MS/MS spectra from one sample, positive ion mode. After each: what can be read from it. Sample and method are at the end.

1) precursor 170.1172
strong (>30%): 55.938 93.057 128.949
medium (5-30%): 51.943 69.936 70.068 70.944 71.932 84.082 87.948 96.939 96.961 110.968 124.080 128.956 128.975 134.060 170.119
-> Ion C9H16NO2+, likely [M+H]+ of C9H15NO2; structure open. Some main peaks are unassigned, so the spectrum may be mixed. Elutes at 2434 s.

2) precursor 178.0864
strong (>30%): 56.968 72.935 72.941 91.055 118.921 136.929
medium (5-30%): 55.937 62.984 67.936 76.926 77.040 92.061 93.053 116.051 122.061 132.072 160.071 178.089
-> Tentative composition C10H12NO2+. Some main peaks are unassigned, so the spectrum may be mixed. Elutes at 2434 s.

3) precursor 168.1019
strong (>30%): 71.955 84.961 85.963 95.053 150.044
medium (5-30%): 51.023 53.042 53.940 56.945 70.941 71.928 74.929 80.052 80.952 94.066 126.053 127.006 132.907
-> Tentative composition C9H14NO2+. Some main peaks are unassigned, so the spectrum may be mixed. Elutes at 2435 s.

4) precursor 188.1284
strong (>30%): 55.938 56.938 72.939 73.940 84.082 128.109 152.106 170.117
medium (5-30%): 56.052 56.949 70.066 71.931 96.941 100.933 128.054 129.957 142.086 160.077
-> Ion C9H18NO3+, likely [M+H]+ of C9H17NO3; structure open. Some main peaks are unassigned, so the spectrum may be mixed. Elutes at 2438 s.

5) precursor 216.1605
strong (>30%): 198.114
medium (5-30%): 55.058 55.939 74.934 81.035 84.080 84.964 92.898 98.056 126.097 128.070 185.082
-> Fragments with one fitting formula: 84.080 C5H10N+. Formula: undetermined. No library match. Elutes at 2439 s.

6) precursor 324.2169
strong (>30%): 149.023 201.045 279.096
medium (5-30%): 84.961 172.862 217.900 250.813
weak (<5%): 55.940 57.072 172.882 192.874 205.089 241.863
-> Ion C18H30NO4+, likely [M+NH4]+ of C18H26O4; structure open. Class: Benzene and substituted derivatives. Elutes at 2443 s.
Chance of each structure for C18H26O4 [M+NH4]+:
  Dipentyl phthalate, CCCCCOC(=O)c1ccccc1C(=O)OCCCCC (30%)
  Diisopentyl phthalate, CC(C)CCOC(=O)c1ccccc1C(=O)OCCC(C)C (5%)
  Monoisodecyl phthalate, CC(C)CCCCCCCOC(=O)c1ccccc1C(=O)O (5%)
  CCC(C)COC(=O)c1ccccc1C(=O)OCC(C)CC (4%)
  not listed (56%)
Peak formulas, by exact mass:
  149.023: C8H5O3+ loss of C10H25NO

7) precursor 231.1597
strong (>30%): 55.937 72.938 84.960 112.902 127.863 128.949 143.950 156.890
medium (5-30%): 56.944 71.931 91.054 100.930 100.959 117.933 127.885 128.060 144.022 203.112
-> Formula: undetermined. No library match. Elutes at 2446 s.

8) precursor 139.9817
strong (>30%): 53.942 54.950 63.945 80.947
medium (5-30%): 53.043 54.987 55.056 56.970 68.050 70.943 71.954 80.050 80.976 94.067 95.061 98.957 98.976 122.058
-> Reads as inorganic or metal-containing ion. Elutes at 2451 s.

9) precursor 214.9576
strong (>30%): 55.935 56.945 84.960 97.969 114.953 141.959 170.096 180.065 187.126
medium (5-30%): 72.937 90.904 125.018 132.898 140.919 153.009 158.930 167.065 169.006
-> Formula: undetermined. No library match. Elutes at 2453 s.

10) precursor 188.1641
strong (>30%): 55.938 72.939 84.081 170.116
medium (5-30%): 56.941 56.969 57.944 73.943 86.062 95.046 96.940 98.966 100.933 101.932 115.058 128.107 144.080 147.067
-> Ion C10H22NO2+, likely [M+H]+ of C10H21NO2; structure open. Some main peaks are unassigned, so the spectrum may be mixed. Elutes at 2454 s.

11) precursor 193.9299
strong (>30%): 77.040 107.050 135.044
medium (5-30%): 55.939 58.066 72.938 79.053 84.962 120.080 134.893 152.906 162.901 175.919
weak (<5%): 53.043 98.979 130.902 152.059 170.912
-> Formula: undetermined. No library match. Elutes at 2456 s.

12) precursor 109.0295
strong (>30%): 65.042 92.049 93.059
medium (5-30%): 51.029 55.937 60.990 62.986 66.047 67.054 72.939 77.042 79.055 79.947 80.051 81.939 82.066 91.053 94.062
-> Formula: undetermined. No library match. Elutes at 2457 s.

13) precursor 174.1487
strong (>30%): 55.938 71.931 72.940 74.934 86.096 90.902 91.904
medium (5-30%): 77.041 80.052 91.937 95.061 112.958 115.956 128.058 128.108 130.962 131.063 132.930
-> Ion C9H20NO2+, likely [M+H]+ of C9H19NO2; structure open. Some main peaks are unassigned, so the spectrum may be mixed. Elutes at 2459 s.

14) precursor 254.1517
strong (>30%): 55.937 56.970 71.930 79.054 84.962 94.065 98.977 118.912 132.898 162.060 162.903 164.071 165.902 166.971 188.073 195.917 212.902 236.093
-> Fragments with one fitting formula: 94.065 C6H8N+. Formula: undetermined. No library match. Elutes at 2461 s.

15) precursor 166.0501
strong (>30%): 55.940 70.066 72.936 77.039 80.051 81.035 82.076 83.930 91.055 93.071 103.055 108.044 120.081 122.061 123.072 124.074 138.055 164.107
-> Ion C8H8NO3+, likely [M+H]+ of C8H7NO3; structure open. Some main peaks are unassigned, so the spectrum may be mixed. Elutes at 2464 s.

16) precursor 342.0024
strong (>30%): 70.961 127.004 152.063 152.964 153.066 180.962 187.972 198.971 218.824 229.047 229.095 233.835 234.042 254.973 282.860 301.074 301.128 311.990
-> Fragments with one fitting formula: 127.004 C5H3O4+. Formula: undetermined. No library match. Elutes at 2466 s.

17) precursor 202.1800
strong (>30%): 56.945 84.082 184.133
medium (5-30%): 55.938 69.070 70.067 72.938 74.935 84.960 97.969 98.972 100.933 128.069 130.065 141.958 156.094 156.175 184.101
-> Ion C11H24NO2+, likely [M+H]+ of C11H23NO2; structure open. Some main peaks are unassigned, so the spectrum may be mixed. Elutes at 2467 s.

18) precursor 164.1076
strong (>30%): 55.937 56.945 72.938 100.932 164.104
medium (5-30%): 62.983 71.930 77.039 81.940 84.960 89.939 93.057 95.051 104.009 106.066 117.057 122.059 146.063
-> Fragments with one fitting formula: 106.066 C7H8N+, 77.039 C6H5+. Formula: undetermined. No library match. Elutes at 2471 s.

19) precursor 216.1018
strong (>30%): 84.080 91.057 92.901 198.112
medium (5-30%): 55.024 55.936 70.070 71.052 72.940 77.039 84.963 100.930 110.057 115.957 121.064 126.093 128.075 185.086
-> Tentative composition C13H14NO2+. Some main peaks are unassigned, so the spectrum may be mixed. Elutes at 2471 s.

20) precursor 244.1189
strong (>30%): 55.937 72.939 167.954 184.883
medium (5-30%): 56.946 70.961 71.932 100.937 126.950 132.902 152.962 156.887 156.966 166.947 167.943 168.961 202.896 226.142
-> Formula: undetermined. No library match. Elutes at 2489 s.

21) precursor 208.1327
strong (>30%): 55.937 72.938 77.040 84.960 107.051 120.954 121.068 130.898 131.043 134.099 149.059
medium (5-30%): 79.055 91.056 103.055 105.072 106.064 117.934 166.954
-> Ion formula C12H18NO2+; adduct and structure open. Some main peaks are unassigned, so the spectrum may be mixed. Elutes at 2540 s.

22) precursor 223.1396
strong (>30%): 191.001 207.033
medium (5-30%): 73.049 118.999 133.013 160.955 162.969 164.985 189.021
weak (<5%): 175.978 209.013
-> Reads as siloxane background ion. Elutes at 2623 s.

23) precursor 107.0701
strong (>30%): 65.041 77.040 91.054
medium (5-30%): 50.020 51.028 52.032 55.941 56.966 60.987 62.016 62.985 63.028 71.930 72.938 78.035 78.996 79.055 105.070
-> Tentative composition C4H11O3+. This spectrum alone may not be enough to confirm it. Some main peaks are unassigned, so the spectrum may be mixed. Elutes at 2645 s.

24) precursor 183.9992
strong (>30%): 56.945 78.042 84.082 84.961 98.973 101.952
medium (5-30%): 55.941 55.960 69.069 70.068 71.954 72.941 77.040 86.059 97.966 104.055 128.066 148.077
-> Formula: undetermined. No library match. Elutes at 2686 s.

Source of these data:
Source given for the study: vinegar
MS platform: Agilent 5977B,  TripleTOF5600
Run details: material: commercial vinegar
Dataset: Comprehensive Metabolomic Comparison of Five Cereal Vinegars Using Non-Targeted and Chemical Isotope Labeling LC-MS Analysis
